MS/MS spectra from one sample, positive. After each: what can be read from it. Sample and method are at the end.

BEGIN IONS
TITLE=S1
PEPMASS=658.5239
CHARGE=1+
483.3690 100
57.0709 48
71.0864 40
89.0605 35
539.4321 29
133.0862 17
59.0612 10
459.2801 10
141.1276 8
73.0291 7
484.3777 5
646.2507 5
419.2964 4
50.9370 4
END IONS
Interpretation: Likely formula C37H68O8 ([M+NH4]+, ion C37H72NO8+). Retention time: 10.5 min.
Peak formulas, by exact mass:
  539.4321 = C32H59O6+
  483.3690 = C28H51O6+
  141.1276 = C9H17O+
  73.0291 = C3H5O2+
  71.0864 = C5H11+
  57.0709 = C4H9+
Possible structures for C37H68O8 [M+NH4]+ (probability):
  CCCCC(CC)C(=O)OCC(COC(=O)C(CC)CCCC)(COC(=O)C(CC)CCCC)COC(=O)C(CC)CCCC (11%)
  [2,2-bis(heptanoyloxymethyl)-3-nonanoyloxypropyl] nonanoate, CCCCCCCCC(=O)OCC(COC(=O)CCCCCC)(COC(=O)CCCCCC)COC(=O)CCCCCCCC (10%)
  CCCCCCCCC(=O)OCC(COC(=O)CCCC)(COC(=O)CCCCCCCC)COC(=O)CCCCCCCC (in silico) (6%)
  something else (73%)

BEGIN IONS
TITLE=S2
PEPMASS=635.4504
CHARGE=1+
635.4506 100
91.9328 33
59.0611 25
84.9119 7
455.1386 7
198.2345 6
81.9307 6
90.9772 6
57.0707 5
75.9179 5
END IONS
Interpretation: The ion is C35H64NaO8+. This ion alone may not settle the call. Retention time: 9.3 min.

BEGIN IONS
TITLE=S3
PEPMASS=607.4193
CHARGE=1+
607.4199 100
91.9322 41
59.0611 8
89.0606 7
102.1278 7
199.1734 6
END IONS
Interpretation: The ion is C33H60NaO8+. This ion alone may not settle the call. Retention time: 8.3 min.

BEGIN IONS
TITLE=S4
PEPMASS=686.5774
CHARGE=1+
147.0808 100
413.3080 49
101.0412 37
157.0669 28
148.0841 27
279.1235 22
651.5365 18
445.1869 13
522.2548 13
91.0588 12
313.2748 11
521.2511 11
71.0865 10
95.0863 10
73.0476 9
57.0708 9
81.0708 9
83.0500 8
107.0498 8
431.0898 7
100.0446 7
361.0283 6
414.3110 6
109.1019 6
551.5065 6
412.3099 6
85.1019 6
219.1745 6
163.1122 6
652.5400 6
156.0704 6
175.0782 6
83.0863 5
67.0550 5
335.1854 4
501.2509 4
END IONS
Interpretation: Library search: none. No confident formula. Fragments with one fitting formula: 109.1019 C8H13+, 95.0863 C7H11+, 85.1019 C6H13+, 83.0863 C6H11+, 81.0708 C6H9+, 71.0865 C5H11+, 67.0550 C5H7+, 57.0708 C4H9+. Retention time: 5.3 min.

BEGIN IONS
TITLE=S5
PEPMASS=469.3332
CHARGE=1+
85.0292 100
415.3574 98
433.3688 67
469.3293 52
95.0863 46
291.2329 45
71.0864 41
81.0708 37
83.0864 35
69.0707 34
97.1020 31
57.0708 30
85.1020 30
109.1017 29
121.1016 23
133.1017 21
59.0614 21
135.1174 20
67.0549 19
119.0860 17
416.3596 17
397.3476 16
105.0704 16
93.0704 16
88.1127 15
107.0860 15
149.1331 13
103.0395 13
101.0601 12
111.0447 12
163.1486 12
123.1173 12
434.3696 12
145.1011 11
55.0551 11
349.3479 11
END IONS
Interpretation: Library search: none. No confident formula. Fragments with one fitting formula: 163.1486 C12H19+, 149.1331 C11H17+, 135.1174 C10H15+, 133.1017 C10H13+, 123.1173 C9H15+, 121.1016 C9H13+, 119.0860 C9H11+, 109.1017 C8H13+, 107.0860 C8H11+, 105.0704 C8H9+, 103.0395 C4H7O3+, 97.1020 C7H13+, 95.0863 C7H11+, 93.0704 C7H9+, 88.1127 C5H14N+, 85.1020 C6H13+, 85.0292 C4H5O2+, 83.0864 C6H11+, 81.0708 C6H9+, 71.0864 C5H11+, 69.0707 C5H9+, 67.0549 C5H7+, 59.0614 C2H7N2+, 57.0708 C4H9+, 55.0551 C4H7+. Retention time: 6.0 min.

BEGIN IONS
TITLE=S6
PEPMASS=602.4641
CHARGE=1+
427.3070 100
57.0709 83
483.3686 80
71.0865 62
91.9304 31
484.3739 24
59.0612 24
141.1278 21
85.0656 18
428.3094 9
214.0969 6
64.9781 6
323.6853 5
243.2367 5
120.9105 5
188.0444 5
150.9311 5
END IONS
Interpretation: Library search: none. No confident formula. Fragments with one fitting formula: 71.0865 C5H11+, 59.0612 C2H7N2+, 57.0709 C4H9+. Retention time: 7.7 min.

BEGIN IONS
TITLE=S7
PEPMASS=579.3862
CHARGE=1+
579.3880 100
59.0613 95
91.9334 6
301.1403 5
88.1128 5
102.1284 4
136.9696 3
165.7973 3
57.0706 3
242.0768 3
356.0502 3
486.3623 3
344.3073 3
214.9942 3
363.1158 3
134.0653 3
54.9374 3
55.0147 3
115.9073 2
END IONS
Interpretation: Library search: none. No confident formula. Fragments with one fitting formula: 88.1128 C5H14N+, 59.0613 C2H7N2+. Retention time: 6.9 min.

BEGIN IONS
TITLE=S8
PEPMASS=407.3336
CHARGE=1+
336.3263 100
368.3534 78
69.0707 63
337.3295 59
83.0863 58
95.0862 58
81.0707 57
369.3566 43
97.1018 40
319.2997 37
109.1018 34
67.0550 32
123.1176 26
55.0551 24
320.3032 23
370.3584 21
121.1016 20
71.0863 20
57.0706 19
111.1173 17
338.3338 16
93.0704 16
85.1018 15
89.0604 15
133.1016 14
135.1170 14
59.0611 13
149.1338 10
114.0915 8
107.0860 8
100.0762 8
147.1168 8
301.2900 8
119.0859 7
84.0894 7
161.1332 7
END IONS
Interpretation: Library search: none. No confident formula. Fragments with one fitting formula: 161.1332 C12H17+, 149.1338 C11H17+, 133.1016 C10H13+, 123.1176 C9H15+, 121.1016 C9H13+, 119.0859 C9H11+, 111.1173 C8H15+, 109.1018 C8H13+, 107.0860 C8H11+, 97.1018 C7H13+, 95.0862 C7H11+, 93.0704 C7H9+, 89.0604 C4H9O2+, 85.1018 C6H13+, 83.0863 C6H11+, 81.0707 C6H9+, 71.0863 C5H11+, 69.0707 C5H9+, 67.0550 C5H7+, 59.0611 C2H7N2+, 57.0706 C4H9+, 55.0551 C4H7+. Retention time: 6.2 min.

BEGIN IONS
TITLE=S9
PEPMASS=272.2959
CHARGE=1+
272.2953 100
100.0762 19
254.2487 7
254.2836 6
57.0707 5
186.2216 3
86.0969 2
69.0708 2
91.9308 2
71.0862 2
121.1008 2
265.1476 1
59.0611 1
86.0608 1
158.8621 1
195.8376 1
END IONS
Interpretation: Ion formula probably C17H38NO+. Retention time: 2.6 min.

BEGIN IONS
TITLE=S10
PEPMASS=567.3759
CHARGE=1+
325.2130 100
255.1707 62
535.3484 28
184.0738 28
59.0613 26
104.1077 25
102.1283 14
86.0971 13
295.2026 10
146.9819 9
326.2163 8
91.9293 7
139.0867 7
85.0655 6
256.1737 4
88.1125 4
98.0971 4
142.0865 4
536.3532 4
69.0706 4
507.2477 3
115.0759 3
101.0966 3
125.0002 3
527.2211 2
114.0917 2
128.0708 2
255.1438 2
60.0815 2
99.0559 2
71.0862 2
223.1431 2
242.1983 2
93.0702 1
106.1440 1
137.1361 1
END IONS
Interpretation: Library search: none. No confident formula. Fragments with one fitting formula: 104.1077 C5H14NO+, 102.1283 C6H16N+, 86.0971 C5H12N+, 59.0613 C2H7N2+. Retention time: 3.3 min.

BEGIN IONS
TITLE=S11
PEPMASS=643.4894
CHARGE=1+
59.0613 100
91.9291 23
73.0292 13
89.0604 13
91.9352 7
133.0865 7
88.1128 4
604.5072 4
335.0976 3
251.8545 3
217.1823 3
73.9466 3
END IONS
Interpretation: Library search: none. Candidate ion formulas, none certain: C35H67N2O8+ (score 0.19, explains 66%). Fragments with one fitting formula: 89.0604 C4H9O2+, 73.0292 C3H5O2+, 59.0613 C2H7N2+. Retention time: 7.7 min.

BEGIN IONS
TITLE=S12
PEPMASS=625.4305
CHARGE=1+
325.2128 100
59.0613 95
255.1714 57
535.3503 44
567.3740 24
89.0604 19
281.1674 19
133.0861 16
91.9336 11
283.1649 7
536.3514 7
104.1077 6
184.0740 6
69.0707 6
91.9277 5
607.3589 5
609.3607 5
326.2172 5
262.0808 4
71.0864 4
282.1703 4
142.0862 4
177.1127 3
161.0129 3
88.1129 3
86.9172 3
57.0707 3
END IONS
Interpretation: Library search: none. No confident formula. Fragments with one fitting formula: 104.1077 C5H14NO+, 89.0604 C4H9O2+, 69.0707 C5H9+, 59.0613 C2H7N2+. Retention time: 3.3 min.

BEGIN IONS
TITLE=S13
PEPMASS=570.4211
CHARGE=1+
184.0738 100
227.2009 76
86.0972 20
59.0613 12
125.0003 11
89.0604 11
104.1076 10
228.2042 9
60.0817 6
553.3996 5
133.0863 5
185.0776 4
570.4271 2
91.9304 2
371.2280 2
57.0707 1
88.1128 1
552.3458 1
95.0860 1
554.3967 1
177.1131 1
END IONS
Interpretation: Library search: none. No confident formula. Fragments with one fitting formula: 104.1076 C5H14NO+, 89.0604 C4H9O2+, 86.0972 C5H12N+, 60.0817 C3H10N+, 59.0613 C2H7N2+. Retention time: 3.2 min.

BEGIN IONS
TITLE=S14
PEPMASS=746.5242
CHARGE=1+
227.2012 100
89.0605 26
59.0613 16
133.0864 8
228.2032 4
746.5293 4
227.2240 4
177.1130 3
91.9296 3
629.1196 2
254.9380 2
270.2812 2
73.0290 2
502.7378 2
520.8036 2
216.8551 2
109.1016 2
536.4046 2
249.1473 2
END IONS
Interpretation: Tentatively CCCCCCCCCCCC(=O)OCCOCCOCCOCCOCCOCCOCCOCCOCCOCCOCCOCCO or a related isomer (C36H72O14, [M+NH4]+). Class: Fatty Acyls. Retention time: 3.0 min.
Peak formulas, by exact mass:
  746.5293 = C36H76NO14+ (precursor)
  227.2012 = C14H27O2+
  133.0864 = C6H13O3+
  89.0605 = C4H9O2+
Possible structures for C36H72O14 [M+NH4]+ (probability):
  CCCCCCCCCCCC(=O)OCCOCCOCCOCCOCCOCCOCCOCCOCCOCCOCCOCCO (69%)
  something else (31%)

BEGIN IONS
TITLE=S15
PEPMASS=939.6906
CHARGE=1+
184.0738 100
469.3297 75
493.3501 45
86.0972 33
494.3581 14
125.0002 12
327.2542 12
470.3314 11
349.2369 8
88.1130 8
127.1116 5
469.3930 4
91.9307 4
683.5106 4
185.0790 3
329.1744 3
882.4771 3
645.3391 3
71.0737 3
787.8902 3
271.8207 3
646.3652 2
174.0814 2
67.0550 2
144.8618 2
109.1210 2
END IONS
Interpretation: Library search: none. No confident formula. Fragments with one fitting formula: 88.1130 C5H14N+, 86.0972 C5H12N+. Retention time: 8.5 min.

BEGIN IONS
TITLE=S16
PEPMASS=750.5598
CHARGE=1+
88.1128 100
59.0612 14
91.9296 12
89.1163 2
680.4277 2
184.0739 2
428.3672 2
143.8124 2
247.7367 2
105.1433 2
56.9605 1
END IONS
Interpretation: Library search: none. No confident formula. Fragments with one fitting formula: 88.1128 C5H14N+, 59.0612 C2H7N2+. Retention time: 8.4 min.

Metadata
MS platform: Q-Exactive
Preparation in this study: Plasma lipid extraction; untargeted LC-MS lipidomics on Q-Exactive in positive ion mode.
Sample: run type: pooled QC
Title: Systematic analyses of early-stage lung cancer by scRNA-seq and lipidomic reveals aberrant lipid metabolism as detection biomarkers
Tags: lung cancer, early detection, lipidomics, plasma
MassIVE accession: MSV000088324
